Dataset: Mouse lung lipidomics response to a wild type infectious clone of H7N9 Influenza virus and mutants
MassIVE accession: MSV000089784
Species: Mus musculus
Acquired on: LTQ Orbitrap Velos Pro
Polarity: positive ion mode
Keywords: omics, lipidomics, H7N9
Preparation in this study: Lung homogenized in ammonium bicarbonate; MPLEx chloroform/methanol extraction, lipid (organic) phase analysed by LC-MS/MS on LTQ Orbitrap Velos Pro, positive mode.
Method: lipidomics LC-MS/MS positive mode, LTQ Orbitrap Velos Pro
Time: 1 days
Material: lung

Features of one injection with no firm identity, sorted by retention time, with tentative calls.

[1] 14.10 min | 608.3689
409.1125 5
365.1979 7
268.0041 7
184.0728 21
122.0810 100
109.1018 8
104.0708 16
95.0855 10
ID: Fragments with one fitting formula: 122.0810 C4H12NO3+, 109.1018 C8H13+, 104.0708 C4H10NO2+, 95.0855 C7H11+.

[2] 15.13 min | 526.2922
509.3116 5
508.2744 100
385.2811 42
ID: The ion is C27H45NO7P+. This scan alone may not settle the call.

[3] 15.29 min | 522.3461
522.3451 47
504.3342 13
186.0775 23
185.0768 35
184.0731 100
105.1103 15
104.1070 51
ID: Probably LPC 18:2, C26H50NO7P, as [M+H]+. The selected precursor is its M+2 isotope peak.

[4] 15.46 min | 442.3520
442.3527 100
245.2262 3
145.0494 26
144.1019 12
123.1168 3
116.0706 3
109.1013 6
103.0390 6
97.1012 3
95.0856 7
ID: Best ion formula, uncertain: C25H48NO5+.
Fragment ions: 95.0856 = C7H11+; 97.1012 = C7H13+; 103.0390 = C4H7O3+; 109.1013 = C8H13+; 116.0706 = C5H10NO2+; 123.1168 = C9H15+; 144.1019 = C7H14NO2+; 145.0494 = C6H9O4+; 442.3527 = C25H48NO5+ (precursor)

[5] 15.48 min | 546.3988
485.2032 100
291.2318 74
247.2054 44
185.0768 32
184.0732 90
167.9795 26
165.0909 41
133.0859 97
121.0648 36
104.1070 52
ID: Fragments with one fitting formula: 133.0859 C6H13O3+, 121.0648 C8H9O+, 104.1070 C5H14NO+. Possible markers: 133.0859 (polyethylene glycol unit), 104.1070 (choline).

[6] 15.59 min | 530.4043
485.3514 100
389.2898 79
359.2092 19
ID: Best ion formula, uncertain: C29H56NO7+. This scan alone may not settle the call.

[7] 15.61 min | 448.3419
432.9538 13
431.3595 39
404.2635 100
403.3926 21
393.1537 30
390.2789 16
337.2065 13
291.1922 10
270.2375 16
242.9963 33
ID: Best ion formula, uncertain: C27H46NO4+. Some main peaks are unassigned, so the spectrum may be mixed.

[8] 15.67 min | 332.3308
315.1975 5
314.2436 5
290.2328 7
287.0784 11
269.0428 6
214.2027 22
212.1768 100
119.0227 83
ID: The ion is C23H42N+. This scan alone may not settle the call. Some main peaks are unassigned, so the spectrum may be mixed.

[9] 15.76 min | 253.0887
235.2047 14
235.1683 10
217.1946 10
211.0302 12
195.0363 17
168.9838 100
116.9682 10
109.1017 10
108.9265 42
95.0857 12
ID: Fragments with one fitting formula: 109.1017 C8H13+, 95.0857 C7H11+.

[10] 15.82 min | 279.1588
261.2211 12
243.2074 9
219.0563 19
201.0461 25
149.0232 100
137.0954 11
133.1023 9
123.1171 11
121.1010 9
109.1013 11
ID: C16H23O4+; most likely C16H22O4 as [M+H]+. No structure assigned. Class: Benzene and substituted derivatives. This scan alone may not settle the call.
Structure candidates for C16H22O4 [M+H]+, most likely first: Dibutyl phthalate, CCCCOC(=O)c1ccccc1C(=O)OCCCC: 30%; Diisobutyl phthalate, CC(C)COC(=O)c1ccccc1C(=O)OCC(C)C: 5%; something else: 65%
Fragment ions: 109.1013 = C8H13+ (loss of C8H10O4); 121.1010 = C9H13+ (loss of C7H10O4); 123.1171 = C9H15+ (loss of C7H8O4); 137.0954 = C9H13O+ (loss of C7H10O3); 149.0232 = C8H5O3+ (loss of C8H18O)

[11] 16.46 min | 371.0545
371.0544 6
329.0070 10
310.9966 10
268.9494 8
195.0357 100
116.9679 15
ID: Likely metal adduct ion.

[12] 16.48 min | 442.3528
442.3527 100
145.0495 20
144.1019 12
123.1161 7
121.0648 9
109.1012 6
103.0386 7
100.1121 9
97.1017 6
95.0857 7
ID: Best ion formula, uncertain: C25H48NO5+.
Fragment ions: 95.0857 = C7H11+; 97.1017 = C7H13+; 100.1121 = C6H14N+; 103.0386 = C4H7O3+; 109.1012 = C8H13+; 121.0648 = C8H9O+; 123.1161 = C9H15+; 144.1019 = C7H14NO2+; 145.0495 = C6H9O4+; 442.3527 = C25H48NO5+ (precursor)

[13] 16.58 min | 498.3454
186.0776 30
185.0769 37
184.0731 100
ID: The ion is C24H51NO7P+. Class: Glycerophospholipids. The selected precursor is its M+2 isotope peak.

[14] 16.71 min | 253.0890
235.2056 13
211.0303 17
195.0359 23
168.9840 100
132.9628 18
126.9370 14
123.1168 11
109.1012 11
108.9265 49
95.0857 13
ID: Fragments with one fitting formula: 123.1168 C9H15+, 109.1012 C8H13+, 95.0857 C7H11+.

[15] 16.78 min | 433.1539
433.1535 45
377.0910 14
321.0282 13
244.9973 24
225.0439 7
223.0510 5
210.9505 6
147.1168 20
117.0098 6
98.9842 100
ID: Mass differences fit C4H8 to 377.0910. Fragments with one fitting formula: 147.1168 C11H15+.

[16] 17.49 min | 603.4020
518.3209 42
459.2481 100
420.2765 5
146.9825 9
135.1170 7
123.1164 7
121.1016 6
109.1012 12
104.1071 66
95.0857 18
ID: Fragments with one fitting formula: 135.1170 C10H15+, 123.1164 C9H15+, 121.1016 C9H13+, 109.1012 C8H13+, 104.1071 C5H14NO+, 95.0857 C7H11+. Possible markers: 104.1071 (choline).

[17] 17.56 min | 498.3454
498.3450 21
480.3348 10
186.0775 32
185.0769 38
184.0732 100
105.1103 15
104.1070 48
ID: Best ion formula, uncertain: C24H51NO7P+. The selected precursor is its M+2 isotope peak.

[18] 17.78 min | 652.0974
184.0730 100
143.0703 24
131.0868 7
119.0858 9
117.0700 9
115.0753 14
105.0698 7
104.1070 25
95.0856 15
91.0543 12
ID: Fragments with one fitting formula: 143.0703 C7H11O3+, 119.0858 C9H11+, 117.0700 C9H9+, 115.0753 C6H11O2+, 105.0698 C8H9+, 104.1070 C5H14NO+, 95.0856 C7H11+, 91.0543 C7H7+. Possible markers: 104.1070 (choline).

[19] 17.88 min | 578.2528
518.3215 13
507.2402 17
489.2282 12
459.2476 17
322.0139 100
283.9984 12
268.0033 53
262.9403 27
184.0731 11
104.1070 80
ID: Fragments with one fitting formula: 104.1070 C5H14NO+. Possible markers: 104.1070 (choline). Formula candidates: C28H40N3O8S+ (86% of fragment height).

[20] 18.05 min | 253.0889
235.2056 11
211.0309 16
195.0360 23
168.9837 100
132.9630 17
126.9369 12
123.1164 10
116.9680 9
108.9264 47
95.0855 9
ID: Fragments with one fitting formula: 123.1164 C9H15+, 95.0855 C7H11+.

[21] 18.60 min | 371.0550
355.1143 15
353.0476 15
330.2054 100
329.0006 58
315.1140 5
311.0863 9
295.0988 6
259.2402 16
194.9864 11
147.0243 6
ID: Likely metal adduct ion. This scan alone may not settle the call.

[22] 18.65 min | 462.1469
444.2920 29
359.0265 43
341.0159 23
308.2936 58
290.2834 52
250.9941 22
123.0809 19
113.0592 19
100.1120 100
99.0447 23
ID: Fragments with one fitting formula: 123.0809 C8H11O+, 100.1120 C6H14N+, 99.0447 C5H7O2+.

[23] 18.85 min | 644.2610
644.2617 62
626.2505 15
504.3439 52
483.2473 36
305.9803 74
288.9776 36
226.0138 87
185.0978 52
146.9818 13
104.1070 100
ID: Mass differences fit H2O to 626.2505. Fragments with one fitting formula: 104.1070 C5H14NO+. Possible markers: 104.1070 (choline). Formula candidates: C28H48NNaO10PS+ (86% of fragment height).

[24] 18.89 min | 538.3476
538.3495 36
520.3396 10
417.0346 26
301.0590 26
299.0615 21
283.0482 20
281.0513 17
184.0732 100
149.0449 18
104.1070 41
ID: Mass differences fit H2O to 520.3396. Fragments with one fitting formula: 104.1070 C5H14NO+. Possible markers: 104.1070 (choline).

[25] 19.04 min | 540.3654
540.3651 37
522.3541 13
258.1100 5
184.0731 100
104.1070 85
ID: C26H55NO8P+; most likely C26H54NO8P as [M+H]+. No structure assigned. Class: Glycerophospholipids.
Fragment ions: 104.1070 = C5H14NO+; 184.0731 = C5H15NO4P+; 258.1100 = C8H21NO6P+; 522.3541 = C26H53NO7P+ (loss of H2O); 540.3651 = C26H55NO8P+ (precursor)

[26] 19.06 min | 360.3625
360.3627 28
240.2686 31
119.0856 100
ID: Tentatively (4-ethylphenyl)methyl-dimethyl-tetradecylazanium, CCCCCCCCCCCCCC[N+](C)(C)Cc1ccc(CC)cc1 or a related isomer (C25H46N, [M]+). Class: Benzene and substituted derivatives.
Structure candidates for C25H46N [M]+, most likely first: (4-ethylphenyl)methyl-dimethyl-tetradecylazanium, CCCCCCCCCCCCCC[N+](C)(C)Cc1ccc(CC)cc1: 37%; something else: 63%
Fragment ions: 119.0856 = C9H11+; 240.2686 = C16H34N+ (loss of C9H12); 360.3627 = C25H46N+ (precursor)

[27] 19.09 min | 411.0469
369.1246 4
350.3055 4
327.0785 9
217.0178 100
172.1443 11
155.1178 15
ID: Fragments with one fitting formula: 172.1443 C8H18N3O+, 155.1178 C8H15N2O+.

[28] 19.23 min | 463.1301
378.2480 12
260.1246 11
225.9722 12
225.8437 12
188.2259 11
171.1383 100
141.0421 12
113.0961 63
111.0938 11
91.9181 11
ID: Fragments with one fitting formula: 171.1383 C10H19O2+, 113.0961 C7H13O+. Formula candidates: C16H23N4O12+ (57% of fragment height).

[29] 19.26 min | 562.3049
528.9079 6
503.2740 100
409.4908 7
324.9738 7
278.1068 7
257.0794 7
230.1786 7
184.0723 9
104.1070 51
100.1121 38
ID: Fragments with one fitting formula: 104.1070 C5H14NO+, 100.1121 C6H14N+. Possible markers: 104.1070 (choline).

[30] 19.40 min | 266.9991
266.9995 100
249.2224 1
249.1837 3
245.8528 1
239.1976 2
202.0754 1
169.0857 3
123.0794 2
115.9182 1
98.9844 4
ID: Likely inorganic or metal-containing ion. This scan alone may not settle the call.

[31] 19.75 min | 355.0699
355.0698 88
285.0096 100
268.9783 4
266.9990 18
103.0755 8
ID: Likely siloxane background ion.

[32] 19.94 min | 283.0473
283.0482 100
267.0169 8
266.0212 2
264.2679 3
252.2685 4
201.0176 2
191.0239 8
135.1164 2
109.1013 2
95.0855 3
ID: Mass differences fit NH3 to 266.0212. Fragments with one fitting formula: 95.0855 C7H11+.

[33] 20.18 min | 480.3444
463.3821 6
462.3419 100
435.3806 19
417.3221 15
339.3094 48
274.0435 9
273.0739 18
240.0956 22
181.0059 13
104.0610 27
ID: The ion is C24H51NO6P+. This scan alone may not settle the call.

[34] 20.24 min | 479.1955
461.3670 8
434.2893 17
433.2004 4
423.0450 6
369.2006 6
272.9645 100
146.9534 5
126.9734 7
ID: Best ion formula, uncertain: C21H37O8P2+. This scan alone may not settle the call. Some main peaks are unassigned, so the spectrum may be mixed.
